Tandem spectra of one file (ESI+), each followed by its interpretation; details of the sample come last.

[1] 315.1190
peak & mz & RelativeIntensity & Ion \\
1 & 105.033 & 0.430 & C7H5O+ benzoyl \\
2 & 106.035 & 0.049 &  \\
3 & 135.114 & 0.051 &  \\
4 & 139.076 & 0.039 &  \\
5 & 149.012 & 0.041 &  \\
6 & 149.058 & 1.000 & C9H9O2+ (C9H10O3 lost) \\
7 & 150.061 & 0.192 &  \\
8 & 168.098 & 0.039 &  \\
9 & 177.090 & 0.170 & C11H13O2+ (C7H6O3 lost) \\
10 & 178.091 & 0.092 &  \\
11 & 225.067 & 0.051 &  \\
12 & 253.939 & 0.047 &  \\
13 & 254.186 & 0.043 &  \\
14 & 313.153 & 0.104 &  \\
Result: [M+H]+ of C18H18O5, probably Diethylene glycol dibenzoate, O=C(OCCOCCOC(=O)c1ccccc1)c1ccccc1. Confidence 0.86. RT 50 s.
Candidates for C18H18O5 [M+H]+, with the chance of each: Diethylene glycol dibenzoate, O=C(OCCOCCOC(=O)c1ccccc1)c1ccccc1 (0.86); other (0.14)

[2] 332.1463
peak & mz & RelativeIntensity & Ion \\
1 & 105.033 & 0.324 & C7H5O+ \\
2 & 106.034 & 0.053 &  \\
3 & 116.064 & 0.029 &  \\
4 & 127.977 & 0.030 &  \\
5 & 137.059 & 0.030 &  \\
6 & 149.058 & 1.000 & C9H9O2+ (C9H13NO3 lost) \\
7 & 150.061 & 0.161 &  \\
8 & 151.063 & 0.037 &  \\
9 & 171.067 & 0.033 &  \\
10 & 203.054 & 0.030 &  \\
11 & 243.998 & 0.029 &  \\
12 & 255.001 & 0.028 &  \\
13 & 256.009 & 0.028 &  \\
14 & 330.234 & 0.029 &  \\
Result: Tentatively Diethylene glycol dibenzoate, O=C(OCCOCCOC(=O)c1ccccc1)c1ccccc1 (C18H18O5, [M+NH4]+). Confidence 0.52. RT 53 s.
Candidates for C18H18O5 [M+NH4]+, with the chance of each: Diethylene glycol dibenzoate, O=C(OCCOCCOC(=O)c1ccccc1)c1ccccc1 (0.52); other (0.48)

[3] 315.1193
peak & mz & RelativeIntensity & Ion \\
1 & 82.084 & 0.033 &  \\
2 & 105.032 & 0.274 & C7H5O+ benzoyl \\
3 & 149.058 & 1.000 & C9H9O2+ (C9H10O3 lost) \\
4 & 150.063 & 0.126 &  \\
5 & 151.068 & 0.035 &  \\
6 & 153.073 & 0.040 &  \\
7 & 177.087 & 0.144 &  \\
8 & 184.127 & 0.051 &  \\
9 & 225.066 & 0.053 &  \\
10 & 233.025 & 0.040 &  \\
11 & 268.158 & 0.036 &  \\
12 & 291.052 & 0.036 &  \\
13 & 295.198 & 0.040 &  \\
14 & 313.166 & 0.060 &  \\
Result: [M+H]+ of C18H18O5, probably Diethylene glycol dibenzoate, O=C(OCCOCCOC(=O)c1ccccc1)c1ccccc1. This scan alone may not settle the call. Confidence 0.78. RT 49 s.
Candidates for C18H18O5 [M+H]+, with the chance of each: Diethylene glycol dibenzoate, O=C(OCCOCCOC(=O)c1ccccc1)c1ccccc1 (0.78); other (0.22)

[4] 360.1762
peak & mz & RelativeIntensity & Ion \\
1 & 105.032 & 0.305 & C7H5O+ \\
2 & 106.036 & 0.034 &  \\
3 & 122.099 & 0.029 &  \\
4 & 157.084 & 0.022 &  \\
5 & 163.074 & 1.000 & C10H11O2+ (C10H15NO3 lost) \\
6 & 163.111 & 0.029 &  \\
7 & 164.076 & 0.110 &  \\
8 & 165.059 & 0.030 &  \\
9 & 215.959 & 0.026 &  \\
10 & 221.126 & 0.023 &  \\
11 & 229.102 & 0.030 &  \\
12 & 272.004 & 0.025 &  \\
13 & 341.239 & 0.024 &  \\
14 & 344.172 & 0.023 &  \\
Result: Likely Di(propylene glycol) dibenzoate, CC(COCC(C)OC(=O)c1ccccc1)OC(=O)c1ccccc1 or a close isomer (C20H22O5, [M+NH4]+). Confidence 0.81. RT 52 s.
Candidates for C20H22O5 [M+NH4]+, with the chance of each: Di(propylene glycol) dibenzoate, CC(COCC(C)OC(=O)c1ccccc1)OC(=O)c1ccccc1 (0.31); 2-(2-benzoyloxypropoxy)propyl benzoate, CC(COC(=O)c1ccccc1)OCC(C)OC(=O)c1ccccc1 (0.14); 2-(1-benzoyloxypropan-2-yloxy)propyl benzoate, CC(COC(=O)c1ccccc1)OC(C)COC(=O)c1ccccc1 (0.06); 3-(3-benzoyloxypropoxy)propyl benzoate, O=C(OCCCOCCCOC(=O)c1ccccc1)c1ccccc1 (0.04); other (0.45)

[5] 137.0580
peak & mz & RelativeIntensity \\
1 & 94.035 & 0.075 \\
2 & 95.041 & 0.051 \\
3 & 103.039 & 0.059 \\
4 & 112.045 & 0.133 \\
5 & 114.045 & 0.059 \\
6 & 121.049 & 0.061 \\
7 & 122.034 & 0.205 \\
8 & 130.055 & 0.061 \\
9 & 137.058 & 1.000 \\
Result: Tentative composition C8H9O2+. This scan alone may not settle the call. RT 127 s.

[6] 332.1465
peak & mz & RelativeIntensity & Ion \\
1 & 105.033 & 0.269 & C7H5O+ benzoyl \\
2 & 120.995 & 0.029 &  \\
3 & 127.086 & 0.030 &  \\
4 & 149.058 & 1.000 & C9H9O2+ (C9H13NO3 lost) \\
5 & 150.061 & 0.213 &  \\
6 & 150.087 & 0.032 &  \\
7 & 163.147 & 0.038 &  \\
8 & 183.971 & 0.029 &  \\
9 & 202.112 & 0.032 &  \\
10 & 207.847 & 0.033 &  \\
11 & 278.197 & 0.033 &  \\
12 & 281.079 & 0.029 &  \\
13 & 294.949 & 0.032 &  \\
14 & 301.296 & 0.039 &  \\
Result: [M+NH4]+ of C18H18O5, probably Diethylene glycol dibenzoate, O=C(OCCOCCOC(=O)c1ccccc1)c1ccccc1. This scan alone may not settle the call. Confidence 0.84. RT 54 s.
Candidates for C18H18O5 [M+NH4]+, with the chance of each: Diethylene glycol dibenzoate, O=C(OCCOCCOC(=O)c1ccccc1)c1ccccc1 (0.84); other (0.16)

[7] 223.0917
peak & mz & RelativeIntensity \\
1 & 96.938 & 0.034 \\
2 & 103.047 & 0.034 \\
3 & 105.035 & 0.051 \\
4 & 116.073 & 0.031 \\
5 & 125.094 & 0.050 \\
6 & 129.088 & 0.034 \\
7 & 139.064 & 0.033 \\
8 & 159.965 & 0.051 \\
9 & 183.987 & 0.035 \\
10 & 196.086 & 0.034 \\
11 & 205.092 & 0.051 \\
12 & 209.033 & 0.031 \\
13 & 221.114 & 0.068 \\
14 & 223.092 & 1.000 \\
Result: Tentative composition C10H16NaO4+. Another ion of the same compound would help confirm this. RT 116 s.

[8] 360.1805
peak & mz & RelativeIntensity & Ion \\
1 & 105.032 & 0.401 & C7H5O+ \\
2 & 125.021 & 0.051 & C6H5O3+ \\
3 & 129.056 & 0.051 &  \\
4 & 135.044 & 0.048 & C8H7O2+ \\
5 & 143.105 & 0.053 & C8H15O2+ \\
6 & 149.025 & 0.067 &  \\
7 & 163.073 & 1.000 & C10H11O2+ (C10H15NO3 lost) \\
8 & 164.077 & 0.113 &  \\
9 & 165.081 & 0.062 &  \\
10 & 183.096 & 0.055 &  \\
11 & 263.081 & 0.051 &  \\
12 & 319.054 & 0.058 &  \\
13 & 321.078 & 0.048 &  \\
14 & 344.992 & 0.051 &  \\
Result: Tentatively Di(propylene glycol) dibenzoate, CC(COCC(C)OC(=O)c1ccccc1)OC(=O)c1ccccc1 or a related isomer (C20H22O5, [M+NH4]+). This scan alone may not settle the call. Confidence 0.57. RT 89 s.
Candidates for C20H22O5 [M+NH4]+, with the chance of each: Di(propylene glycol) dibenzoate, CC(COCC(C)OC(=O)c1ccccc1)OC(=O)c1ccccc1 (0.23); 2-(2-benzoyloxypropoxy)propyl benzoate, CC(COC(=O)c1ccccc1)OCC(C)OC(=O)c1ccccc1 (0.08); 2-(1-benzoyloxypropan-2-yloxy)propyl benzoate, CC(COC(=O)c1ccccc1)OC(C)COC(=O)c1ccccc1 (0.07); 3-(3-benzoyloxypropoxy)propyl benzoate, O=C(OCCCOCCCOC(=O)c1ccccc1)c1ccccc1 (0.06); other (0.56)

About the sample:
Source: Homo sapiens
Mass spectrometer: maXis
Preparation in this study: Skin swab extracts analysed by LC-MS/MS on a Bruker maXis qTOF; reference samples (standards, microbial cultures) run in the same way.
Material: skin swab
Data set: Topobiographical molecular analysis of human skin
